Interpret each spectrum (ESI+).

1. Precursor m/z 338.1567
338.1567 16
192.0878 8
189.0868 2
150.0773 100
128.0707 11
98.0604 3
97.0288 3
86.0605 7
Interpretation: Likely formula C13H19N7O4 ([M+H]+, ion C13H20N7O4+). Class: Purine nucleosides. Estimated probability 0.82. RT = 211 s.
Fragment ions: 338.1567 = precursor; 192.0878 = C8H10N5O+; 150.0773 = C6H8N5+; 128.0707 = C6H10NO2+; 86.0605 = C4H8NO+

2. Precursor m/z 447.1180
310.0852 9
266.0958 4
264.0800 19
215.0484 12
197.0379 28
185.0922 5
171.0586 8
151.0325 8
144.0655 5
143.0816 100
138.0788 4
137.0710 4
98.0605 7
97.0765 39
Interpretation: Tentatively Cephamycin C, COC1(NC(=O)CCCC(N)C(=O)O)C(=O)N2C(C(=O)O)=C(COC(N)=O)CSC21 (C16H22N4O9S, [M+H]+). Estimated probability 0.69. RT = 201 s.
Structure candidates for C16H22N4O9S [M+H]+, most likely first: Cephamycin C, COC1(NC(=O)CCCC(N)C(=O)O)C(=O)N2C(C(=O)O)=C(COC(N)=O)CSC21 (0.69); not listed (0.31)
Fragment ions: 310.0852 = C13H16N3O4S+; 266.0958 = C12H16N3O2S+; 264.0800 = C12H14N3O2S+; 185.0922 = C8H13N2O3+; 171.0586 = C7H11N2OS+; 151.0325 = C7H7N2S+; 144.0655 = C6H10NO3+; 143.0816 = C6H11N2O2+; 137.0710 = C7H9N2O+; 98.0605 = C5H8NO+; 97.0765 = C5H9N2+

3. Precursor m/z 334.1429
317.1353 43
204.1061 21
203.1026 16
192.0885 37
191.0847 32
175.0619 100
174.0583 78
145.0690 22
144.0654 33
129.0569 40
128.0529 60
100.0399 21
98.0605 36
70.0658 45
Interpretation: Small ions: 144.0654 C6H10NO3+, 100.0399 C4H6NO2+, 98.0605 C5H8NO+. No formula scored well. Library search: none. RT = 203 s

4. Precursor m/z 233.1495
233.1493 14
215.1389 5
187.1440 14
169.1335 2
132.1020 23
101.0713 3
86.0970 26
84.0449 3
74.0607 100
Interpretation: Likely formula C10H20N2O4 ([M+H]+, ion C10H21N2O4+). Estimated probability 0.99. RT = 208 s.
Structure candidates for C10H20N2O4 [M+H]+, most likely first: Threonylleucine, CC(C)CC(NC(=O)C(N)C(C)O)C(=O)O (0.30); Thr-Ile, CCC(C)C(NC(=O)C(N)C(C)O)C(=O)O (0.10); not listed (0.60)
Fragment ions: 233.1493 = precursor; 215.1389 = C10H19N2O3+ (loss of H2O); 187.1440 = C9H19N2O2+ (loss of CH2O2); 132.1020 = C6H14NO2+; 86.0970 = C5H12N+; 74.0607 = C3H8NO+

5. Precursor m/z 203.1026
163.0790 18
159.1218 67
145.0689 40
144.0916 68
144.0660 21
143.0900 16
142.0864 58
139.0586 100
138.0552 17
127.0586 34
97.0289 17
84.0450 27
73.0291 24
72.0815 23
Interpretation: Best ion formula, uncertain: C8H15N2O4+. This ion alone may not settle the call. Much of the strong signal is not assigned to this ion. RT = 192 s

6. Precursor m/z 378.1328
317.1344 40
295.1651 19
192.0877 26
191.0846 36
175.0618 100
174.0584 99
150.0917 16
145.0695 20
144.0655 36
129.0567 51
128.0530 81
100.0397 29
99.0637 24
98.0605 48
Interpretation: Best ion formula, uncertain: C14H24N3O7S+. Estimated probability 0.51. RT = 202 s.
Fragment ions: 317.1344 = C13H21N2O7+ (loss of CH3NS); 192.0877 = C7H14NO5+; 191.0846 = C7H15N2O2S+; 174.0584 = C7H12NO2S+; 150.0917 = C9H12NO+; 144.0655 = C6H10NO3+; 129.0567 = C9H7N+•; 128.0530 = C6H10NS+; 100.0397 = C4H6NO2+; 98.0605 = C5H8NO+

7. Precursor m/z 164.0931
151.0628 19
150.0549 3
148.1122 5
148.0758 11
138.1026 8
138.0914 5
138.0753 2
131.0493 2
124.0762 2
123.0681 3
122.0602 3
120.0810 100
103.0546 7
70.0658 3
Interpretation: Small ions: 120.0810 C8H10N+, 103.0546 C8H7+. No formula scored well. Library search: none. RT = 184 s

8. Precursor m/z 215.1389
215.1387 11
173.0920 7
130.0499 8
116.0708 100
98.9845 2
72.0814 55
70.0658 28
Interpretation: [M+H]+ of C10H18N2O3; probably Valylproline, CC(C)C(N)C(=O)N1CCCC1C(=O)O or a near isomer. Class: Carboxylic acids and derivatives. Estimated probability 0.76. RT = 180 s.
Structure candidates for C10H18N2O3 [M+H]+, most likely first: Valylproline, CC(C)C(N)C(=O)N1CCCC1C(=O)O (0.76); not listed (0.24)
Fragment ions: 215.1387 = precursor; 173.0920 = C7H13N2O3+ (loss of C3H6); 130.0499 = C5H8NO3+ (loss of C5H11N); 116.0708 = C5H10NO2+ (loss of C5H9NO); 72.0814 = C4H10N+; 70.0658 = C4H8N+

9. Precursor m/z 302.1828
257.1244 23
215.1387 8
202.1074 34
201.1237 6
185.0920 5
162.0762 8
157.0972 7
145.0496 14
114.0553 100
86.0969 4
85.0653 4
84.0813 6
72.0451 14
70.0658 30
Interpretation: Losses from the precursor: C2H7N to 257.1244. Small ions: 157.0972 C7H13N2O2+, 114.0553 C5H8NO2+, 84.0813 C5H10N+. No formula scored well. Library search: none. RT = 210 s

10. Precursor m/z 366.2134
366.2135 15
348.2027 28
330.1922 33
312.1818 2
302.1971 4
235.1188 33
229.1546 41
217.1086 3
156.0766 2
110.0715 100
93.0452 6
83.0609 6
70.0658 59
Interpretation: Likely formula C17H27N5O4 ([M+H]+, ion C17H28N5O4+). Estimated probability 1.00. RT = 209 s.
Structure candidates for C17H27N5O4 [M+H]+, most likely first: CC(C)CC(NC(=O)C1CCCN1C(=O)C(N)Cc1cnc[nH]1)C(=O)O (0.28); CCC(C)C(NC(=O)C1CCCN1C(=O)C(N)Cc1cnc[nH]1)C(=O)O (0.17); not listed (0.55)
Fragment ions: 366.2135 = precursor; 348.2027 = C17H26N5O3+ (loss of H2O); 330.1922 = C17H24N5O2+ (loss of 2 H2O); 235.1188 = C11H15N4O2+; 229.1546 = C11H21N2O3+; 110.0715 = C5H8N3+; 93.0452 = C5H5N2+; 83.0609 = C4H7N2+; 70.0658 = C4H8N+

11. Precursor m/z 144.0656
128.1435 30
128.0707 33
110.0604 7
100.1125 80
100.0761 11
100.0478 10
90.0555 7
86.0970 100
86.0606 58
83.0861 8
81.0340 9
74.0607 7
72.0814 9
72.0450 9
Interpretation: Ion formula C6H10NO3+; adduct and structure open. Much of the strong signal is not assigned to this ion. RT = 201 s

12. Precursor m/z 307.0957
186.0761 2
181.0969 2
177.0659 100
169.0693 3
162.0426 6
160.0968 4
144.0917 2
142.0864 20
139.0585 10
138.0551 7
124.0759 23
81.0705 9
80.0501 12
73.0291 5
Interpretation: Likely formula C11H18N2O6S ([M+H]+, ion C11H19N2O6S+). Class: Carboxylic acids and derivatives. A better scan would help confirm this. Estimated probability 0.81. RT = 214 s.
Fragment ions: 177.0659 = C9H9N2O2+; 142.0864 = C7H12NO2+; 139.0585 = C8H11S+; 138.0551 = C7H8NO2+; 124.0759 = C7H10NO+; 81.0705 = C6H9+; 80.0501 = C5H6N+; 73.0291 = C3H5O2+

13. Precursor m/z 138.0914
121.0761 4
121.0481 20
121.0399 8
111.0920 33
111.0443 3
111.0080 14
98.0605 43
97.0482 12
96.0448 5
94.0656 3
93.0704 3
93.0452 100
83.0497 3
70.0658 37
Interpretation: Ion formula C8H12NO+; adduct and structure open. A better scan would help confirm this. Much of the strong signal is not assigned to this ion. RT = 188 s

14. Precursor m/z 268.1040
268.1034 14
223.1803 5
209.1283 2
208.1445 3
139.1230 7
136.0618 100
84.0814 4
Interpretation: Tentatively Adenosine, Nc1ncnc2c1ncn2C1OC(CO)C(O)C1O (C10H13N5O4, [M+H]+). Estimated probability 0.53. RT = 206 s.
Structure candidates for C10H13N5O4 [M+H]+, most likely first: Adenosine, Nc1ncnc2c1ncn2C1OC(CO)C(O)C1O (0.53); not listed (0.47)
Fragment ions: 268.1034 = precursor; 136.0618 = C5H6N5+

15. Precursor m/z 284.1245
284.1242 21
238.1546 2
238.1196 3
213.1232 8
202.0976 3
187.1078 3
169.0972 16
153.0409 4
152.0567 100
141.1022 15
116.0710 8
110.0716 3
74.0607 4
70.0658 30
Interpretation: Small ions: 169.0972 C8H13N2O2+, 141.1022 C7H13N2O+, 116.0710 C5H10NO2+. No formula scored well. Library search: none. RT = 184 s

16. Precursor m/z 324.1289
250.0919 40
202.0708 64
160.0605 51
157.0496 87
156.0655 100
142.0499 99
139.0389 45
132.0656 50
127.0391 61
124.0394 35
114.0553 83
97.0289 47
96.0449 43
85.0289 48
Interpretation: Best ion formula, uncertain: C12H22NO9+. Estimated probability 0.81. RT = 198 s.
Fragment ions: 250.0919 = C9H16NO7+ (loss of C3H6O2); 202.0708 = C8H12NO5+; 160.0605 = C6H10NO4+; 157.0496 = C7H9O4+; 156.0655 = C7H10NO3+; 142.0499 = C6H8NO3+; 139.0389 = C7H7O3+; 132.0656 = C5H10NO3+; 127.0391 = C6H7O3+; 124.0394 = C6H6NO2+; 114.0553 = C5H8NO2+; 97.0289 = C5H5O2+; 96.0449 = C5H6NO+; 85.0289 = C4H5O2+

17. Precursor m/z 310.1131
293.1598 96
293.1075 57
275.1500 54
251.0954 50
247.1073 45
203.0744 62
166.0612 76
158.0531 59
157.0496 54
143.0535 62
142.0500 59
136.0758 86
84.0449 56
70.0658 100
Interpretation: Ion formula C11H20NO9+; adduct and structure open. RT = 204 s

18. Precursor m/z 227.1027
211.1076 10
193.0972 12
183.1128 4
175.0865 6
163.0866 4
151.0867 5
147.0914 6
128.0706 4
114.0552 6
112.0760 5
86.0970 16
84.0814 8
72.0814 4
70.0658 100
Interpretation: Likely formula C10H14N2O4 ([M+H]+, ion C10H15N2O4+). Class: Carboxylic acids and derivatives. Estimated probability 0.84. RT = 205 s.
Fragment ions: 151.0867 = C8H11N2O+ (loss of C2H4O3); 147.0914 = C9H11N2+ (loss of CH4O4); 128.0706 = C6H10NO2+ (loss of C4H5NO2); 114.0552 = C5H8NO2+; 112.0760 = C6H10NO+; 86.0970 = C5H12N+; 84.0814 = C5H10N+; 72.0814 = C4H10N+; 70.0658 = C4H8N+

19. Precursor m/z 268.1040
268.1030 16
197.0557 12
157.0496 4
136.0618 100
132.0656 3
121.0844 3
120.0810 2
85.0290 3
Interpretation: [M+H]+ of C10H13N5O4; probably Adenosine, Nc1ncnc2c1ncn2C1OC(CO)C(O)C1O or a near isomer. Estimated probability 0.76. RT = 183 s.
Structure candidates for C10H13N5O4 [M+H]+, most likely first: Adenosine, Nc1ncnc2c1ncn2C1OC(CO)C(O)C1O (0.48); not listed (0.52)
Fragment ions: 268.1030 = precursor; 197.0557 = C8H9N2O4+ (loss of C2H5N3); 136.0618 = C5H6N5+

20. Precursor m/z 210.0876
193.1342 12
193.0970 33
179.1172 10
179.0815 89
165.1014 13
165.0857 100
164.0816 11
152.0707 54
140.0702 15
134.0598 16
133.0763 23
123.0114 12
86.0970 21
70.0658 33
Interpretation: Losses from the precursor: CH2O2 to 164.0816. Small ions: 164.0816 C8H10N3O+, 152.0707 C8H10NO2+, 140.0702 C7H10NO2+, 134.0598 C8H8NO+, 133.0763 C8H9N2+, 86.0970 C5H12N+. No formula scored well. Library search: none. RT = 201 s

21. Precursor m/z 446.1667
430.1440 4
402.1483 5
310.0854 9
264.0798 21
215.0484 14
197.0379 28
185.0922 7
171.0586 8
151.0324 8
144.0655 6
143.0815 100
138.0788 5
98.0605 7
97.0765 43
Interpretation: Small ions: 144.0655 C6H10NO3+, 143.0815 C6H11N2O2+, 98.0605 C5H8NO+, 97.0765 C5H9N2+. No formula scored well. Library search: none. RT = 199 s

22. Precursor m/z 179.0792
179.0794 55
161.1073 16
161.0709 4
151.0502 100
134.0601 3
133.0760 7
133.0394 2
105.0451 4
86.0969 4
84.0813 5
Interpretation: Small ions: 84.0813 C5H10N+. No formula scored well. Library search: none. RT = 178 s

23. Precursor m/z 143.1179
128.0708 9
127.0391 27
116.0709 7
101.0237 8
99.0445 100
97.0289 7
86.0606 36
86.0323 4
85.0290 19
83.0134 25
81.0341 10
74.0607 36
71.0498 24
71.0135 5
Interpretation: Ion formula C7H15N2O+; adduct and structure open. Possibly formed in the source. Much of the strong signal is not assigned to this ion. RT = 203 s

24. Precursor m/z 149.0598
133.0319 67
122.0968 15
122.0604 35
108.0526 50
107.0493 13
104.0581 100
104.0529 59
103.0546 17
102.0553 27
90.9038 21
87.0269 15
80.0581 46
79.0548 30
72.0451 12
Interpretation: Likely formula C9H8O2 ([M+H]+, ion C9H9O2+). Much of the strong signal is not assigned to this ion. RT = 214 s

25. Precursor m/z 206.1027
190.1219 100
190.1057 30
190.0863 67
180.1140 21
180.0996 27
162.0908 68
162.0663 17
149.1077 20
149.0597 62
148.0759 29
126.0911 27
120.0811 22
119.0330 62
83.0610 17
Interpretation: Best ion formula, uncertain: C8H16NO5+. This ion alone may not settle the call. Much of the strong signal is not assigned to this ion. RT = 209 s

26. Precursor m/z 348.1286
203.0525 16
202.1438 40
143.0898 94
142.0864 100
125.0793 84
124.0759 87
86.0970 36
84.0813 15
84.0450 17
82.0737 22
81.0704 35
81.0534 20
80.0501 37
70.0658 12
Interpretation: Likely formula C14H21NO9 ([M+H]+, ion C14H22NO9+). Estimated probability 0.83. RT = 178 s.
Fragment ions: 202.1438 = C10H20NO3+; 142.0864 = C7H12NO2+; 124.0759 = C7H10NO+; 86.0970 = C5H12N+; 84.0813 = C5H10N+; 84.0450 = C4H6NO+; 81.0704 = C6H9+; 80.0501 = C5H6N+; 70.0658 = C4H8N+

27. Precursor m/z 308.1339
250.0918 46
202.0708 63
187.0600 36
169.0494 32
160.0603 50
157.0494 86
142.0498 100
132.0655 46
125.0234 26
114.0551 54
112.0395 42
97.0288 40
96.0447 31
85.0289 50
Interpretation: Best ion formula, uncertain: C12H22NO8+. Estimated probability 0.78. RT = 178 s.
Fragment ions: 250.0918 = C9H16NO7+ (loss of C3H6O); 202.0708 = C8H12NO5+; 187.0600 = C8H11O5+; 169.0494 = C8H9O4+; 160.0603 = C6H10NO4+; 157.0494 = C7H9O4+; 142.0498 = C6H8NO3+; 132.0655 = C5H10NO3+; 125.0234 = C6H5O3+; 114.0551 = C5H8NO2+; 112.0395 = C5H6NO2+; 97.0288 = C5H5O2+; 96.0447 = C5H6NO+; 85.0289 = C4H5O2+

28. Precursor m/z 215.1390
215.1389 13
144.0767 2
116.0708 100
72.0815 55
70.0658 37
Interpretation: [M+H]+ of C10H18N2O3; probably Valylproline, CC(C)C(N)C(=O)N1CCCC1C(=O)O or a near isomer. Class: Carboxylic acids and derivatives. Estimated probability 0.76. RT = 204 s.
Structure candidates for C10H18N2O3 [M+H]+, most likely first: Valylproline, CC(C)C(N)C(=O)N1CCCC1C(=O)O (0.76); not listed (0.24)
Fragment ions: 215.1389 = precursor; 116.0708 = C5H10NO2+ (loss of C5H9NO); 72.0815 = C4H10N+; 70.0658 = C4H8N+

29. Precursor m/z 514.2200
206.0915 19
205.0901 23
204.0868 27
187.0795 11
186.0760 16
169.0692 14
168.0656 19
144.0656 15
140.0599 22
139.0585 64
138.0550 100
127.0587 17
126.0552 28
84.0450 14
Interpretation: Small ions: 168.0656 C8H10NO3+, 144.0656 C6H10NO3+, 138.0550 C7H8NO2+, 126.0552 C6H8NO2+, 84.0450 C4H6NO+. No formula scored well. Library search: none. RT = 179 s

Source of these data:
Species: Streptomyces clavuligerus
Strain: ATCC 27064
Study: Streptomyces clavuligerus Lab
